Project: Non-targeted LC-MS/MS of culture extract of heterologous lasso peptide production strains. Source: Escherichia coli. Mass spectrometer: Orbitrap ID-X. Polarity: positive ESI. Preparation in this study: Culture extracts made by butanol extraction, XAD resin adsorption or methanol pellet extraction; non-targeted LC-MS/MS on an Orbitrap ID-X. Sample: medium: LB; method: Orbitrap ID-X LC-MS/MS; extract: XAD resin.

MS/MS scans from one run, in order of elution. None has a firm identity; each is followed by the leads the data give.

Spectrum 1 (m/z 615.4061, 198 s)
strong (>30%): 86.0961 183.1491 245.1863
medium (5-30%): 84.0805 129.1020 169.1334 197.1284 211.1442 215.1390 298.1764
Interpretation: Fragments with one fitting formula: 169.1334 C9H17N2O+, 129.1020 C6H13N2O+, 86.0961 C5H12N+, 84.0805 C5H10N+.

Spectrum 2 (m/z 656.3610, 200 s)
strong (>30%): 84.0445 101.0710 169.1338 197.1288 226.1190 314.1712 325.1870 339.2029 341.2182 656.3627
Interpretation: Fragments with one fitting formula: 169.1338 C9H17N2O+, 101.0710 C4H9N2O+, 84.0445 C4H6NO+.

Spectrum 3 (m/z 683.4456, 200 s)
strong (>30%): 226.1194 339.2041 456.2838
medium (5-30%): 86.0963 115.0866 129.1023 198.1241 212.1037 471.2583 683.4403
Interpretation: Fragments with one fitting formula: 129.1023 C6H13N2O+, 115.0866 C5H11N2O+, 86.0963 C5H12N+.

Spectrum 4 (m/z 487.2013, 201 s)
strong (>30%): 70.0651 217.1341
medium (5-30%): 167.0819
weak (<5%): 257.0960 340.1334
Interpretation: Best ion formula, uncertain: C22H32N4NaO5S+. Another ion of the same compound would help confirm this. Confidence 0.63.
Annotated peaks: 70.0651 = C4H8N+; 167.0819 = C8H11N2O2+; 217.1341 = C13H17N2O+

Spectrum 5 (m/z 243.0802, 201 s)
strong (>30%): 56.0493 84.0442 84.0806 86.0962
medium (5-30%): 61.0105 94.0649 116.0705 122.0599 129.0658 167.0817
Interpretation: Tentative formulas, best first: C10H15N2O3S+ (94% of fragment height). Top candidate: [M+H]+ of C10H14N2O3S. Under C10H15N2O3S+: fragments: 167.0817 C8H11N2O2+, 129.0658 C5H9N2O2+, 122.0599 C7H8NO+, 116.0705 C5H10NO2+, 94.0649 C6H8N+, 86.0962 C5H12N+, 84.0806 C5H10N+, 84.0442 C4H6NO+, 61.0105 C2H5S+, 56.0493 C3H6N+.

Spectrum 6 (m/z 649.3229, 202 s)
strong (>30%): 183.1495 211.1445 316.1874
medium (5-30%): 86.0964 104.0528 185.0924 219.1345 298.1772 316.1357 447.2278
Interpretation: C27H49N6O10S+; most likely C27H48N6O10S as [M+H]+. No structure assigned. Class: Carboxylic acids and derivatives. Confidence 0.86.
Annotated peaks: 86.0964 = C5H12N+; 104.0528 = C4H10NS+; 183.1495 = C10H19N2O+; 185.0924 = C8H13N2O3+; 211.1445 = C11H19N2O2+; 316.1874 = C14H26N3O5+; 447.2278 = C19H35N4O6S+

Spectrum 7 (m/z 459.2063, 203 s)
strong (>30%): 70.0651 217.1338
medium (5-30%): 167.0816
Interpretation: Best ion formula, uncertain: C23H31N4O4S+. Confidence 0.56.
Annotated peaks: 70.0651 = C4H8N+; 167.0816 = C8H11N2O2+; 217.1338 = C13H17N2O+

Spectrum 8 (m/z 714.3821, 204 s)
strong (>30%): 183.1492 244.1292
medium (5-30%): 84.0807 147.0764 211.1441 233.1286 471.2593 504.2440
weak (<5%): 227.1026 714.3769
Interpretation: Best ion formula, uncertain: C35H52N7O9+. Confidence 0.51.
Annotated peaks: 84.0807 = C5H10N+; 147.0764 = C5H11N2O3+; 183.1492 = C10H19N2O+; 211.1441 = C11H19N2O2+; 227.1026 = C10H15N2O4+; 233.1286 = C13H17N2O2+; 244.1292 = C10H18N3O4+; 504.2440 = C24H34N5O7+; 714.3769 = precursor

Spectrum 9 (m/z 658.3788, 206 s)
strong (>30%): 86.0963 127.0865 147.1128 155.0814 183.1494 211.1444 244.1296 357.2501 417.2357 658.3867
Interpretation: Fragments with one fitting formula: 155.0814 C7H11N2O2+, 147.1128 C6H15N2O2+, 127.0865 C6H11N2O+, 86.0963 C5H12N+.

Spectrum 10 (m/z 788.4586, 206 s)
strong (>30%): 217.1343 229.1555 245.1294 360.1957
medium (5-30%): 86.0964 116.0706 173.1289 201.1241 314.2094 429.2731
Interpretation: Fragments with one fitting formula: 173.1289 C8H17N2O2+, 116.0706 C5H10NO2+, 86.0964 C5H12N+.

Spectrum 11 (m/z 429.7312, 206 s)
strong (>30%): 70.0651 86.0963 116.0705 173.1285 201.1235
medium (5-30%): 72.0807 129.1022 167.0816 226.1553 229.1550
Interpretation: Fragments with one fitting formula: 173.1285 C8H17N2O2+, 167.0816 C8H11N2O2+, 129.1022 C6H13N2O+, 116.0705 C5H10NO2+, 86.0963 C5H12N+, 72.0807 C4H10N+, 70.0651 C4H8N+.

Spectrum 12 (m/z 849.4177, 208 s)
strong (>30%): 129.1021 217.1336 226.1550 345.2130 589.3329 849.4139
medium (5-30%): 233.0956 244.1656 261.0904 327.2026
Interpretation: Fragments with one fitting formula: 129.1021 C6H13N2O+.

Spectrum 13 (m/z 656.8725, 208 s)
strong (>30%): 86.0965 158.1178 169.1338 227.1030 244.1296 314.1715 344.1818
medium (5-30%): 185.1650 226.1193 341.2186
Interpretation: Fragments with one fitting formula: 169.1338 C9H17N2O+, 158.1178 C8H16NO2+, 86.0965 C5H12N+.

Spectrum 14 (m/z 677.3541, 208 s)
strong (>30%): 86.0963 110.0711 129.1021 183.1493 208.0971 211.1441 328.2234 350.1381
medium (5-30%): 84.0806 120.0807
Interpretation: Fragments with one fitting formula: 129.1021 C6H13N2O+, 120.0807 C8H10N+, 110.0711 C5H8N3+, 86.0963 C5H12N+, 84.0806 C5H10N+.

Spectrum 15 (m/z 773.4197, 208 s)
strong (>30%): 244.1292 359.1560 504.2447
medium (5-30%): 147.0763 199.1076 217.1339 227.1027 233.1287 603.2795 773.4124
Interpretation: Fragments with one fitting formula: 147.0763 C5H11N2O3+.

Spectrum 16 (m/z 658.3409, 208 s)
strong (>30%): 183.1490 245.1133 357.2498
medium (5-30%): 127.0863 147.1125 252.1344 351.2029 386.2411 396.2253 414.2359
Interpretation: C28H48N7O11+; most likely C28H47N7O11 as [M+H]+. No structure assigned. A better scan would help confirm this. Confidence 0.86.
Annotated peaks: 127.0863 = C6H11N2O+; 147.1125 = C6H15N2O2+; 183.1490 = C10H19N2O+; 245.1133 = C10H17N2O5+; 252.1344 = C12H18N3O3+; 351.2029 = C17H27N4O4+; 357.2498 = C17H33N4O4+

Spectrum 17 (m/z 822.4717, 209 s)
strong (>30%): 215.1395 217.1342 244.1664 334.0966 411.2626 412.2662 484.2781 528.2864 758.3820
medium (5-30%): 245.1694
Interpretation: No confident match or formula.

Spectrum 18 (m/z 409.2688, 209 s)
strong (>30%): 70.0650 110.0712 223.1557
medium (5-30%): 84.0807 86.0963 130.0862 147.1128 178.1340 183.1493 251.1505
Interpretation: Fragments with one fitting formula: 147.1128 C6H15N2O2+, 130.0862 C6H12NO2+, 110.0712 C5H8N3+, 86.0963 C5H12N+, 84.0807 C5H10N+, 70.0650 C4H8N+.

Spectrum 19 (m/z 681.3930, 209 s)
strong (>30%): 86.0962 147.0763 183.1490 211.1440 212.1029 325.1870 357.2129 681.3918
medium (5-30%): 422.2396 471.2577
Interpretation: Best ion formula, uncertain: C31H53N8O9+. Confidence 0.54.
Possible structures for C31H52N8O9 [M+H]+ (probability): CCC(C)C(NC(=O)C(CC(N)=O)NC(=O)C(N)CCC(N)=O)C(=O)N1CCCC1C(=O)N1CCCC1C(=O)NC(CC(C)C)C(=O)O: 13%; not listed: 87%
Annotated peaks: 86.0962 = C5H12N+; 147.0763 = C5H11N2O3+; 183.1490 = C10H19N2O+; 211.1440 = C11H19N2O2+; 212.1029 = C9H14N3O3+; 681.3918 = precursor

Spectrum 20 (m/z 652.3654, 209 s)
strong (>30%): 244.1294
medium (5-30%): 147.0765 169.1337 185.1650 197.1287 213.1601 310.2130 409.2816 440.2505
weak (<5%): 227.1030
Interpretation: C30H50N7O9+; most likely C30H49N7O9 as [M+H]+. No structure assigned. Confidence 0.89.
Annotated peaks: 147.0765 = C5H11N2O3+; 169.1337 = C9H17N2O+; 185.1650 = C10H21N2O+; 197.1287 = C10H17N2O2+; 213.1601 = C11H21N2O2+; 244.1294 = C10H18N3O4+; 310.2130 = C16H28N3O3+; 409.2816 = C21H37N4O4+; 440.2505 = C20H34N5O6+

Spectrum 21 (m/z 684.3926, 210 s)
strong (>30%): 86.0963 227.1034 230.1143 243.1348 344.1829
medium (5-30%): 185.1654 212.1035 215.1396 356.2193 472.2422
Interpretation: C31H54N7O10+; most likely C31H53N7O10 as [M+H]+. No structure assigned. A better scan would help confirm this. Confidence 0.82.
Annotated peaks: 86.0963 = C5H12N+; 185.1654 = C10H21N2O+; 212.1035 = C9H14N3O3+; 215.1396 = C10H19N2O3+; 472.2422 = C22H36N2O9+•

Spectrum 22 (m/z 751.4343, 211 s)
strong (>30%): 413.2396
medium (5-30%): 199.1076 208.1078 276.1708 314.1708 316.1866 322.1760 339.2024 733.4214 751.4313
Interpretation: Tentative formulas, best first: C34H63N4O14+ (100% of fragment height). Neutral losses: H2O to 733.4214.

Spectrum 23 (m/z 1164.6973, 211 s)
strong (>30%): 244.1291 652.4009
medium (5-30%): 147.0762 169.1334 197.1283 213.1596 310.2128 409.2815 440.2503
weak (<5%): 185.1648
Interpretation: Fragments with one fitting formula: 169.1334 C9H17N2O+, 147.0762 C5H11N2O3+.

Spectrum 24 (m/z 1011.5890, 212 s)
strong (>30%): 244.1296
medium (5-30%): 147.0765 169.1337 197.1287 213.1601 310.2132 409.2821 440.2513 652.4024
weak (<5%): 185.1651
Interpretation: Fragments with one fitting formula: 169.1337 C9H17N2O+, 147.0765 C5H11N2O3+.

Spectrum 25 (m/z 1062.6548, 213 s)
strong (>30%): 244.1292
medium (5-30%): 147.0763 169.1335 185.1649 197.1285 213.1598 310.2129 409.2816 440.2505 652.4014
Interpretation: Fragments with one fitting formula: 169.1335 C9H17N2O+, 147.0763 C5H11N2O3+.

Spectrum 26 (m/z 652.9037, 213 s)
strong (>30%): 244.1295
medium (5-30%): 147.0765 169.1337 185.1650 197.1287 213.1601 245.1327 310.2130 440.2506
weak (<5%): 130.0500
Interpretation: Fragments with one fitting formula: 169.1337 C9H17N2O+, 147.0765 C5H11N2O3+.

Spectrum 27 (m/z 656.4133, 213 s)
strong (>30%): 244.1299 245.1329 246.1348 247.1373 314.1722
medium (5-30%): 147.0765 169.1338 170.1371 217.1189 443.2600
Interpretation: Fragments with one fitting formula: 169.1338 C9H17N2O+, 147.0765 C5H11N2O3+.

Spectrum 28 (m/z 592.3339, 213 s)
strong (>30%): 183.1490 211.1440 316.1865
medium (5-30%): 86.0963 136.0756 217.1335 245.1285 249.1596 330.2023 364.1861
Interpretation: C29H46N5O8+; most likely C29H45N5O8 as [M+H]+. No structure assigned. A better scan would help confirm this. Confidence 0.72.
Annotated peaks: 86.0963 = C5H12N+; 136.0756 = C8H10NO+; 183.1490 = C10H19N2O+; 211.1440 = C11H19N2O2+; 217.1335 = C13H17N2O+; 245.1285 = C14H17N2O2+; 249.1596 = C14H21N2O2+; 316.1865 = C14H26N3O5+; 330.2023 = C15H28N3O5+; 364.1861 = C18H26N3O5+

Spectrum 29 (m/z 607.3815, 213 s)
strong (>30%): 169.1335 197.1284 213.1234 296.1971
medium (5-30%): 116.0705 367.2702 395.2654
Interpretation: [M+H]+ of C30H50N6O7; a weak lead is CC(C)C(NC(=O)C1CCCN1)C(=O)NC(C(=O)NC(C(=O)N1CCCC1C(=O)N1CCCC1C(=O)O)C(C)C)C(C)C or something close to it. Class: Polypeptides. Confidence 0.65.
Possible structures for C30H50N6O7 [M+H]+ (probability): CC(C)C(NC(=O)C1CCCN1)C(=O)NC(C(=O)NC(C(=O)N1CCCC1C(=O)N1CCCC1C(=O)O)C(C)C)C(C)C: 65%; CC(C)C(N)C(=O)N1CCCC1C(=O)NC(C(=O)NC(C(=O)N1CCCC1C(=O)N1CCCC1C(=O)O)C(C)C)C(C)C (in silico): 4%; not listed: 31%
Annotated peaks: 116.0705 = C5H10NO2+; 169.1335 = C9H17N2O+; 197.1284 = C10H17N2O2+; 213.1234 = C10H17N2O3+; 296.1971 = C15H26N3O3+; 395.2654 = C20H35N4O4+

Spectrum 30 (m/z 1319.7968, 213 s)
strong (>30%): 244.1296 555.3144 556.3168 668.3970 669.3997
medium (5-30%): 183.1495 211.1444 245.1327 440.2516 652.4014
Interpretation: No annotation.

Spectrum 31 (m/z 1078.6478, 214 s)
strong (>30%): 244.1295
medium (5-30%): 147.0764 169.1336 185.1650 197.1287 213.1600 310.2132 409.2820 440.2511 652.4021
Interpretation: Fragments with one fitting formula: 169.1336 C9H17N2O+, 147.0764 C5H11N2O3+.

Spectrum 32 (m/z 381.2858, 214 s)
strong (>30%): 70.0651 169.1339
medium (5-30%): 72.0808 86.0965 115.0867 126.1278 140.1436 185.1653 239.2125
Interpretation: Tentative formulas, best first: C20H37N4O3+ (98% of fragment height). Fragments with one fitting formula: 169.1339 C9H17N2O+, 140.1436 C9H18N+, 126.1278 C8H16N+, 115.0867 C5H11N2O+, 86.0965 C5H12N+, 72.0808 C4H10N+, 70.0651 C4H8N+.

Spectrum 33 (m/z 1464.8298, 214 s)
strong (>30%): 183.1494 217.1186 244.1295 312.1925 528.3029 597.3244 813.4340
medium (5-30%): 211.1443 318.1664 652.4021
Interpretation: Unknown.

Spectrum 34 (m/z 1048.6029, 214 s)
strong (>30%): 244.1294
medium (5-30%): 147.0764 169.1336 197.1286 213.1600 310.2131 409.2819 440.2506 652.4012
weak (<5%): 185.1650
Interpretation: Fragments with one fitting formula: 169.1336 C9H17N2O+, 147.0764 C5H11N2O3+.
